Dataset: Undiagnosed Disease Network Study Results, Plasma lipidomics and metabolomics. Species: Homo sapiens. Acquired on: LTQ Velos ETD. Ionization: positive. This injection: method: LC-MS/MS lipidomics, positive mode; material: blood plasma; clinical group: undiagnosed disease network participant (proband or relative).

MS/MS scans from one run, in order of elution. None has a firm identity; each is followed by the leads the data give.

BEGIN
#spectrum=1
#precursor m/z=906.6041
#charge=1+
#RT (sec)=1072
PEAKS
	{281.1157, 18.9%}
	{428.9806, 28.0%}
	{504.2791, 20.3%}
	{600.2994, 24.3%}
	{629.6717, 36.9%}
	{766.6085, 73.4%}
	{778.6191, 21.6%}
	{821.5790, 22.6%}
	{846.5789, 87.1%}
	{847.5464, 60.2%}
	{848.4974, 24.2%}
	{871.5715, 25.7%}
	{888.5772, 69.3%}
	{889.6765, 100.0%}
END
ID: Best ion formula, uncertain: C47H89NO13P+. This ion alone may not settle the call.

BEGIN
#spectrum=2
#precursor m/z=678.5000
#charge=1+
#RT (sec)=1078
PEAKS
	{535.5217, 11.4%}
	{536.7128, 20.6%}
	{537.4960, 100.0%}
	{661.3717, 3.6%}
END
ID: Best ion formula, uncertain: C44H69ClNO2+. This scan alone may not settle the call. Much of the strong signal is not assigned to this ion.

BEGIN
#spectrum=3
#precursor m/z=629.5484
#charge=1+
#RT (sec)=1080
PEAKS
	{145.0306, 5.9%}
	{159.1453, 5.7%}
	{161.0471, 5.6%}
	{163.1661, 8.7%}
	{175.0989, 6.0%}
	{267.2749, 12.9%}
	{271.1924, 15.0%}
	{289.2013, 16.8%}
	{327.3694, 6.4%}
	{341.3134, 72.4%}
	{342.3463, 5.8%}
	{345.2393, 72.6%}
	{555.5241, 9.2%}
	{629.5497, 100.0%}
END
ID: Best ion formula, uncertain: C41H73O4+. This scan alone may not settle the call.

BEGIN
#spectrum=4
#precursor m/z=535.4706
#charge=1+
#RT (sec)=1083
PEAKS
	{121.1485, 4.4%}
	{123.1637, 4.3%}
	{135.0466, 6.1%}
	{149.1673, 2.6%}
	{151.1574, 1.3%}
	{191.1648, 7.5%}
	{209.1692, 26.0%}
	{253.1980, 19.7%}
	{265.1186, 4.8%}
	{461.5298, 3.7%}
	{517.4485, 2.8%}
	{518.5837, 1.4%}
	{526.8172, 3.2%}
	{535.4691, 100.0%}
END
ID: The ion is C34H63O4+. This scan alone may not settle the call.

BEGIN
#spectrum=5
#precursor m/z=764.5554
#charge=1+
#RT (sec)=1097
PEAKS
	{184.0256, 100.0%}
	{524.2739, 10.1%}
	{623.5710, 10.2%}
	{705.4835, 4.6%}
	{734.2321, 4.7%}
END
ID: Best ion formula, uncertain: C44H79NO7P+. This scan alone may not settle the call.

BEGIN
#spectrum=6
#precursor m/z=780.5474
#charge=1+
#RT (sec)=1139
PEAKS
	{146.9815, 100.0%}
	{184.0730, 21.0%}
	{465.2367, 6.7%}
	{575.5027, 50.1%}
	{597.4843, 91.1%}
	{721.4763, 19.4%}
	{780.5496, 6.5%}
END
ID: C42H80NNaO8P+; most likely C42H80NO8P as [M+Na]+. No structure assigned. Class: Glycerophospholipids.
Annotated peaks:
  m/z 146.9815 C2H5NaO4P+
  m/z 465.2367 C23H39NaO6P+
  m/z 575.5027 C37H67O4+
  m/z 721.4763 C39H71NaO8P+
  m/z 780.5496 C42H80NNaO8P+ precursor

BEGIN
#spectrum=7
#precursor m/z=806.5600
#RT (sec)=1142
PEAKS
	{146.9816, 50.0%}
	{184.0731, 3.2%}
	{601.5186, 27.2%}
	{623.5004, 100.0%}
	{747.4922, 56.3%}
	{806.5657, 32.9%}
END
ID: Best ion formula, uncertain: C44H82NNaO8P+. Class: Glycerophospholipids. This scan alone may not settle the call.
Annotated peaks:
  m/z 146.9816 C2H5NaO4P+
  m/z 601.5186 C39H69O4+
  m/z 747.4922 C41H73NaO8P+
  m/z 806.5657 C44H82NNaO8P+ precursor

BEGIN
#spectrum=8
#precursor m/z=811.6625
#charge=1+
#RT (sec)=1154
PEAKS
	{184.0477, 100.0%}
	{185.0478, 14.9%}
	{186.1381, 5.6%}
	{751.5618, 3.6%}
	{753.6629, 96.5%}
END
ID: Best ion formula, uncertain: C47H92N2O6P+. This scan alone may not settle the call.
Annotated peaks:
  m/z 753.6629 C45H90N2O4P+

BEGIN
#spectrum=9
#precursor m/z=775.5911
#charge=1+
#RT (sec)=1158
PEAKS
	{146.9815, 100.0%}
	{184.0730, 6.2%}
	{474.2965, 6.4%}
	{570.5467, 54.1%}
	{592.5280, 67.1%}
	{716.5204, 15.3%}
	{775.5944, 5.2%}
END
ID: Best ion formula, uncertain: C42H84N2O8P+. This scan alone may not settle the call.
Annotated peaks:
  m/z 184.0730 C5H15NO4P+
  m/z 474.2965 C24H45NO6P+
  m/z 592.5280 C37H70NO4+
  m/z 716.5204 C39H75NO8P+
  m/z 775.5944 C42H84N2O8P+ precursor

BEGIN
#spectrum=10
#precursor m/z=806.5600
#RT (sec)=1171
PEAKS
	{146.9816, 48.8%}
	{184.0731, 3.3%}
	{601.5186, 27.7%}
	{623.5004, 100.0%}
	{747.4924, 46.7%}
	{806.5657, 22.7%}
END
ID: Best ion formula, uncertain: C44H82NNaO8P+. Class: Glycerophospholipids. This scan alone may not settle the call.
Annotated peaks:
  m/z 146.9816 C2H5NaO4P+
  m/z 601.5186 C39H69O4+
  m/z 747.4924 C41H73NaO8P+
  m/z 806.5657 C44H82NNaO8P+ precursor

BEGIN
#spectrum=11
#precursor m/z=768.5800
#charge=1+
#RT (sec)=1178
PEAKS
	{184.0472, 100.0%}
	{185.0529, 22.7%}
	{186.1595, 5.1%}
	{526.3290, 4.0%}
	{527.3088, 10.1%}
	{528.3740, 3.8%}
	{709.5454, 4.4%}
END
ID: Best ion formula, uncertain: C44H81NO7P+. What was isolated is the M+2 isotope of that ion.

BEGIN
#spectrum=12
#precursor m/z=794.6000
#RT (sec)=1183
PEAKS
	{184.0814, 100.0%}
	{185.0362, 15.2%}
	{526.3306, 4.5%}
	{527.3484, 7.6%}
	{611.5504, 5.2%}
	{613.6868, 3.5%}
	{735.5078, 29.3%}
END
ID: Best ion formula, uncertain: C46H85NO7P+. This scan alone may not settle the call.

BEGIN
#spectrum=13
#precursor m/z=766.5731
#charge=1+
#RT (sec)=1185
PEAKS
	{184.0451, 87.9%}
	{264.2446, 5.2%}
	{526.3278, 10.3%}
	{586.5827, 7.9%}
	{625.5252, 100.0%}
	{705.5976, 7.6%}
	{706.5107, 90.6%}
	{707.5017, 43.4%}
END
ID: Best ion formula, uncertain: C44H81NO7P+. This scan alone may not settle the call.

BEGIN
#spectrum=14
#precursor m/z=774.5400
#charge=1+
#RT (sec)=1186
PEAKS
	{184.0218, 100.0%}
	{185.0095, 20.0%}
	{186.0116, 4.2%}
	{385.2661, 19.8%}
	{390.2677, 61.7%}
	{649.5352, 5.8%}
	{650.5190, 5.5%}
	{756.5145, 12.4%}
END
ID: Best ion formula, uncertain: C45H77NO7P+. This scan alone may not settle the call.

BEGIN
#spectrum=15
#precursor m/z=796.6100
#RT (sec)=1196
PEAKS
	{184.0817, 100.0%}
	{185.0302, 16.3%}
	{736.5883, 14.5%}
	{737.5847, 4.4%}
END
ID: Best ion formula, uncertain: C46H85NO7P+. What was isolated is the M+2 isotope of that ion.

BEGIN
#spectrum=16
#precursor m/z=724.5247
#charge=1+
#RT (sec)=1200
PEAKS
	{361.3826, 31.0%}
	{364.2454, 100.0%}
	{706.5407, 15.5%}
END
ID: Best ion formula, uncertain: C41H75NO7P+. This scan alone may not settle the call.

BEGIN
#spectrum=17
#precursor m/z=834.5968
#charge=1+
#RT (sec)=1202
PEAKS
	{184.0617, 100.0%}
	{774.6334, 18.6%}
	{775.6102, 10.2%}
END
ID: The ion is C48H85NO8P+. This scan alone may not settle the call.

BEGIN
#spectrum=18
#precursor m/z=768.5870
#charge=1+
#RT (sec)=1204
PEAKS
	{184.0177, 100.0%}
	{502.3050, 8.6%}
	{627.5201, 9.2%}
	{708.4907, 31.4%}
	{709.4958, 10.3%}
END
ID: Best ion formula, uncertain: C44H83NO7P+. Much of the strong signal is not assigned to this ion.

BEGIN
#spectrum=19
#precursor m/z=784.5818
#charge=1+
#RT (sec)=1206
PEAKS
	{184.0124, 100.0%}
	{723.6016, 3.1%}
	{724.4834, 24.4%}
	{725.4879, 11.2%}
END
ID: Best ion formula, uncertain: C44H83NO8P+. This scan alone may not settle the call.

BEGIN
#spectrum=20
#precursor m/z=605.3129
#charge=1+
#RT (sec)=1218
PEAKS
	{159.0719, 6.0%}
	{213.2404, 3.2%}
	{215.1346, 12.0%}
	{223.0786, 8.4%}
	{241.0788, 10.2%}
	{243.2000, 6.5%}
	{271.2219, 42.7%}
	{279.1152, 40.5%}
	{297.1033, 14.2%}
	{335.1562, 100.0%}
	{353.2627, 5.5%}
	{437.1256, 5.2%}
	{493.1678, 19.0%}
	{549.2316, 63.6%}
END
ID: Likely Bis (2,4-di-tert-butylphenyl) pentaerythritol diphosphite, CC(C)(C)c1ccc(OP2OCC3(CO2)COP(Oc2ccc(C(C)(C)C)cc2C(C)(C)C)OC3)c(C(C)(C)C)c1 (C33H50O6P2, [M+H]+). Class: Benzene and substituted derivatives. This scan alone may not settle the call.
Chance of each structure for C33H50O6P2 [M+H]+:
  Bis (2,4-di-tert-butylphenyl) pentaerythritol diphosphite, CC(C)(C)c1ccc(OP2OCC3(CO2)COP(Oc2ccc(C(C)(C)C)cc2C(C)(C)C)OC3)c(C(C)(C)C)c1, p=0.73
  not listed, p=0.27
Annotated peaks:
  m/z 279.1152 C22H15+
  m/z 437.1256 C21H27O6P2+

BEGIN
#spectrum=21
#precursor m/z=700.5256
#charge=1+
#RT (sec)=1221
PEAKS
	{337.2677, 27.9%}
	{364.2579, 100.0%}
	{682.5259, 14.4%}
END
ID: The ion is C39H75NO7P+. This scan alone may not settle the call.

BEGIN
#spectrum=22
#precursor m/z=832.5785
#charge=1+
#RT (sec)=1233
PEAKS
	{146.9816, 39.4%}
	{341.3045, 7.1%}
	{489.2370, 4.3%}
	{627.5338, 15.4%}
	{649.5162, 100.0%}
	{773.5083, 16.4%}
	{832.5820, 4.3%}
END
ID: A weak lead: PC 38:4, C46H84NO8P, [M+Na]+.
Annotated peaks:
  m/z 146.9816 C2H5NaO4P+
  m/z 341.3045 C21H41O3+
  m/z 489.2370 C25H39NaO6P+
  m/z 627.5338 C41H71O4+
  m/z 773.5083 C43H75NaO8P+
  m/z 832.5820 C46H84NNaO8P+ precursor

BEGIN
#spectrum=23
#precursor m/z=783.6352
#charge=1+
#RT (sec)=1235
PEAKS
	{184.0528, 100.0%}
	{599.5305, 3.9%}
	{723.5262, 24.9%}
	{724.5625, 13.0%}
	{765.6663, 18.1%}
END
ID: The ion is C45H88N2O6P+. This scan alone may not settle the call.

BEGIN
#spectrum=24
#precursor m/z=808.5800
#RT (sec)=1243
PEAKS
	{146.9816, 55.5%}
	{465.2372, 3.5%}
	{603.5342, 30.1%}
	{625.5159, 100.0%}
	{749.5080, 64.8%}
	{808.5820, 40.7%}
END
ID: Best ion formula, uncertain: C44H84NNaO8P+. Class: Glycerophospholipids.
Annotated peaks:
  m/z 146.9816 C2H5NaO4P+
  m/z 603.5342 C39H71O4+
  m/z 749.5080 C41H75NaO8P+
  m/z 808.5820 C44H84NNaO8P+ precursor

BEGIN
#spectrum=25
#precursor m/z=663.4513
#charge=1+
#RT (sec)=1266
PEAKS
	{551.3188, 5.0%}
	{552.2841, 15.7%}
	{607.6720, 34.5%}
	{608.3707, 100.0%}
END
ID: The ion is C42H64O4P+. This scan alone may not settle the call. Much of the strong signal is not assigned to this ion.

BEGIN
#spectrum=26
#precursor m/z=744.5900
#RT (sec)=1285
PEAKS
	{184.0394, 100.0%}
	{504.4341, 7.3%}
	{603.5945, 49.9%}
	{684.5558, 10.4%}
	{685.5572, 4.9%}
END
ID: Best ion formula, uncertain: C42H83NO7P+. This scan alone may not settle the call.
Annotated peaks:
  m/z 184.0394 C11H6NO2+

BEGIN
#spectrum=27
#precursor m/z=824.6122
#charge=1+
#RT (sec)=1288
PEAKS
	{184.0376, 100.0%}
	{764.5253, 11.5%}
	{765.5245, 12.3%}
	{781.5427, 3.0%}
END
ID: Best ion formula, uncertain: C47H87NO8P+. This scan alone may not settle the call.

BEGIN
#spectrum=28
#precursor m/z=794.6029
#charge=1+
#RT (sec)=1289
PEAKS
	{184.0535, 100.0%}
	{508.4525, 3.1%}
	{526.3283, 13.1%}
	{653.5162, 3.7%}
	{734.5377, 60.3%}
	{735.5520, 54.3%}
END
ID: The ion is C46H85NO7P+. This scan alone may not settle the call.

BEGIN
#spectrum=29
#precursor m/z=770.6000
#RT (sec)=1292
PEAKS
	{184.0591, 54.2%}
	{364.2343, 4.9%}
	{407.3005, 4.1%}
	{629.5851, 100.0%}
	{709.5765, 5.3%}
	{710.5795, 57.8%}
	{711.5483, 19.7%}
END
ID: Best ion formula, uncertain: C44H85NO7P+.
Annotated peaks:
  m/z 184.0591 C8H10NO4+
  m/z 629.5851 C42H77O3+
